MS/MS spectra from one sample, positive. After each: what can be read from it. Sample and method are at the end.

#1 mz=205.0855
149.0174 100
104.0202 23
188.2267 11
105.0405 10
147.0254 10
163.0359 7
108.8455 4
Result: Likely inorganic or metal-containing ion. This scan alone may not settle the call. (p = 0.77). Retention 1.6 min.

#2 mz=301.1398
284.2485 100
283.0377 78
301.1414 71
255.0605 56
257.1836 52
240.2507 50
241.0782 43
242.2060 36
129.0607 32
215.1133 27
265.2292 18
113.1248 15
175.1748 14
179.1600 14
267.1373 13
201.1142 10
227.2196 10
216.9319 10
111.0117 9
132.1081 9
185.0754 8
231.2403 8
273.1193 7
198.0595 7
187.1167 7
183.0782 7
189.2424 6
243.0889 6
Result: Best ion formula, uncertain: C16H22NaO4+. This scan alone may not settle the call. Some main peaks are unassigned, so the spectrum may be mixed. Retention 2.9 min.

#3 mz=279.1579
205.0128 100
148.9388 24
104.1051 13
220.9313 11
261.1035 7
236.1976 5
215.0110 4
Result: Ion formula C16H23O4+; adduct and structure open. This scan alone may not settle the call. Some main peaks are unassigned, so the spectrum may be mixed. Retention 2.5 min.

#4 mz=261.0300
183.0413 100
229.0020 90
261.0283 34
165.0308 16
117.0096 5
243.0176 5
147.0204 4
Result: Likely metal adduct ion. (p = 0.72). Retention 2.5 min.

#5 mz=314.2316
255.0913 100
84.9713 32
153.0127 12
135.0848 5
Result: Best ion formula, uncertain: C17H32NO4+. This scan alone may not settle the call. Some main peaks are unassigned, so the spectrum may be mixed. Retention 3.1 min.

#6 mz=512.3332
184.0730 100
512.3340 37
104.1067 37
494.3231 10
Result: A weak lead: LPC 16:0;O, C24H50NO8P, [M+H]+. (p = 0.99). Retention 3.6 min.
Peak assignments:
512.3340: C24H51NO8P+ precursor
494.3231: C24H49NO7P+ (loss of H2O)
184.0730: C5H15NO4P+
104.1067: C5H14NO+

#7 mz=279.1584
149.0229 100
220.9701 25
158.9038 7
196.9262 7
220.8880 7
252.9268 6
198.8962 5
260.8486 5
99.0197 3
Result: Likely formula C16H22O4 ([M+H]+, ion C16H23O4+). This scan alone may not settle the call. (p = 0.86). Retention 1.2 min.
Peak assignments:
149.0229: C8H5O3+
Possible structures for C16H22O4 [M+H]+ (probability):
0.30 Dibutyl phthalate, CCCCOC(=O)c1ccccc1C(=O)OCCCC
0.07 Diisobutyl phthalate, CC(C)COC(=O)c1ccccc1C(=O)OCC(C)C
0.04 MEHP, CCCCC(CC)COC(=O)c1ccccc1C(=O)O
0.04 Octyl hydrogen phthalate, CCCCCCCCOC(=O)c1ccccc1C(=O)O
0.55 something else

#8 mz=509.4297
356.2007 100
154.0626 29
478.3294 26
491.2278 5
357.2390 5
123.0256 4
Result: Best ion formula, uncertain: C30H57N2O4+. This scan alone may not settle the call. Retention 3.6 min.

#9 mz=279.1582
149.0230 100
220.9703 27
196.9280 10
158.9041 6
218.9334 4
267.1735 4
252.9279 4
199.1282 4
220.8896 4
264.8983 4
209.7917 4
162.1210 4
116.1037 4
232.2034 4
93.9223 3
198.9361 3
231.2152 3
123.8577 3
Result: Likely formula C16H22O4 ([M+H]+, ion C16H23O4+). Likely class: Benzene and substituted derivatives. This scan alone may not settle the call. (p = 0.71). Retention 1.8 min.
Peak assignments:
149.0230: C8H5O3+
Possible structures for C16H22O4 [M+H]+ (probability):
0.22 Dibutyl phthalate, CCCCOC(=O)c1ccccc1C(=O)OCCCC
0.06 Diisobutyl phthalate, CC(C)COC(=O)c1ccccc1C(=O)OCC(C)C
0.05 Octyl hydrogen phthalate, CCCCCCCCOC(=O)c1ccccc1C(=O)O
0.67 something else

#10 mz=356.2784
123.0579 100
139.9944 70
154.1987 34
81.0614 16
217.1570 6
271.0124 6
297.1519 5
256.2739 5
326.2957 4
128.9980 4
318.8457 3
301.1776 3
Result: Best ion formula, uncertain: C20H38NO4+. This scan alone may not settle the call. Some main peaks are unassigned, so the spectrum may be mixed. Retention 1.3 min.

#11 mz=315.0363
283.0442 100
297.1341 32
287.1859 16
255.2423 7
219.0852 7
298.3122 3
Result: Likely inorganic or metal-containing ion. This scan alone may not settle the call. (p = 0.78). Retention 2.7 min.

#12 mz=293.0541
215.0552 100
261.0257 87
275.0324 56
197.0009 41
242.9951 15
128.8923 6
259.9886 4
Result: Likely inorganic or metal-containing ion. This scan alone may not settle the call. (p = 0.73). Retention 2.6 min.

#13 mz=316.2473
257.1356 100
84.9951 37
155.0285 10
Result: Best ion formula, uncertain: C17H34NO4+. This scan alone may not settle the call. Some main peaks are unassigned, so the spectrum may be mixed. Retention 3.4 min.

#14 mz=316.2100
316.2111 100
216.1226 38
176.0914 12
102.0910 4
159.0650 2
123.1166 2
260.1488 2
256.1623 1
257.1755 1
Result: [M+H]+ of C16H29NO5; best candidate, uncertain: COC(=O)CCC(=O)OCCN1C(C)(C)CC(O)CC1(C)C. (p = 0.64). Retention 3.1 min.
Peak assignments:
316.2111: C16H30NO5+ precursor
260.1488: C12H22NO5+ (loss of C4H8)
216.1226: C10H18NO4+
176.0914: C7H14NO4+
159.0650: C7H11O4+
123.1166: C9H15+
102.0910: C5H12NO+
Possible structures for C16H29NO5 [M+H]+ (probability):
0.64 COC(=O)CCC(=O)OCCN1C(C)(C)CC(O)CC1(C)C
0.06 C=C(CC(=O)OC)OOCCN1C(C)(C)CC(O)CC1(C)C
0.03 COC(=O)CCC(=O)OCCN1C(C)(C)CCC(O)C1(C)C
0.27 something else

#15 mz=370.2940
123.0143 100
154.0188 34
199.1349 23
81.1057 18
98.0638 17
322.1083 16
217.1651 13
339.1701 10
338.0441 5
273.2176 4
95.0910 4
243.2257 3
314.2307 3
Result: Best ion formula, uncertain: C21H40NO4+. Some main peaks are unassigned, so the spectrum may be mixed. Retention 3.1 min.

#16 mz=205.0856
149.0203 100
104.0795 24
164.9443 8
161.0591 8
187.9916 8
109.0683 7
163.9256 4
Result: Best ion formula, uncertain: C12H13O3+. This scan alone may not settle the call. Some main peaks are unassigned, so the spectrum may be mixed. Retention 2.0 min.

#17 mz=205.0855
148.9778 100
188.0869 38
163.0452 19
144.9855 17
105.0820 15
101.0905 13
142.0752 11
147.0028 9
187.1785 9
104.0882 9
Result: Best ion formula, uncertain: C12H13O3+. This scan alone may not settle the call. Some main peaks are unassigned, so the spectrum may be mixed. Retention 1.2 min.

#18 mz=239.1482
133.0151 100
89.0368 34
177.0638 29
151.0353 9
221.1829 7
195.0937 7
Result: Ion formula C10H23O6+; adduct and structure open. This scan alone may not settle the call. Some main peaks are unassigned, so the spectrum may be mixed. Retention 2.6 min.

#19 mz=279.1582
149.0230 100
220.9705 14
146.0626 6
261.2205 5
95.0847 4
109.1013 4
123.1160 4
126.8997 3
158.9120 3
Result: Likely formula C16H22O4 ([M+H]+, ion C16H23O4+). Likely class: Benzene and substituted derivatives. (p = 0.93). Retention 3.1 min.
Peak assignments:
149.0230: C8H5O3+
123.1160: C9H15+
109.1013: C8H13+
95.0847: C7H11+
Possible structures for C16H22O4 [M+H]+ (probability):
0.30 Dibutyl phthalate, CCCCOC(=O)c1ccccc1C(=O)OCCCC
0.11 Diisobutyl phthalate, CC(C)COC(=O)c1ccccc1C(=O)OCC(C)C
0.08 MEHP, CCCCC(CC)COC(=O)c1ccccc1C(=O)O
0.05 Octyl hydrogen phthalate, CCCCCCCCOC(=O)c1ccccc1C(=O)O
0.46 something else

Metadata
Acquired on: LTQ Velos ETD
Preparation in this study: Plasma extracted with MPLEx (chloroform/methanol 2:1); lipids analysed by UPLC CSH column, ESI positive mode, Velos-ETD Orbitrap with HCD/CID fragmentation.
Run type: pooled QC
Method: LC-MS/MS lipidomics, positive mode
Dataset: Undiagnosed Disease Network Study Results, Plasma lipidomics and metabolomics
